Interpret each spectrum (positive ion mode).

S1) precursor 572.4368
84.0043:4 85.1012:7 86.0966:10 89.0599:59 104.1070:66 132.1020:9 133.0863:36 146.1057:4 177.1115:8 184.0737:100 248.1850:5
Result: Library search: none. No confident formula. Small ions: 133.0863 C6H13O3+, 132.1020 C6H14NO2+, 104.1070 C5H14NO+, 89.0599 C4H9O2+, 86.0966 C5H12N+, 85.1012 C6H13+. Possible markers: 133.0863 (polyethylene glycol unit), 104.1070 (choline), 89.0599 (polyethylene glycol unit). It comes off at 617 s.

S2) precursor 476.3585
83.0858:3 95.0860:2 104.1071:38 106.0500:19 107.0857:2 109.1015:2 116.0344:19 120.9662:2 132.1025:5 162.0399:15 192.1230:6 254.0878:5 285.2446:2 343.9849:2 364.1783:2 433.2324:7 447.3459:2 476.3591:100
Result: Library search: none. No confident formula. Small ions: 132.1025 C6H14NO2+, 116.0344 C4H6NO3+, 106.0500 C3H8NO3+, 104.1071 C5H14NO+, 95.0860 C7H11+, 83.0858 C6H11+. Possible markers: 104.1071 (choline). It comes off at 613 s.

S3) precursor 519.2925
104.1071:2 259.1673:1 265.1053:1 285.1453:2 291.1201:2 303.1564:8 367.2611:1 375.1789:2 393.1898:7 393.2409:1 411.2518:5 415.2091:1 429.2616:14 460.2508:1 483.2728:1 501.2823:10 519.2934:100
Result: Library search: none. No confident formula. Small ions: 104.1071 C5H14NO+. It comes off at 617 s.

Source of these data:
Source given for the study: environmental samples
MS platform: Q Exactive
Method: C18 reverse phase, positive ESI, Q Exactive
Material: seawater dissolved organic matter
Extract: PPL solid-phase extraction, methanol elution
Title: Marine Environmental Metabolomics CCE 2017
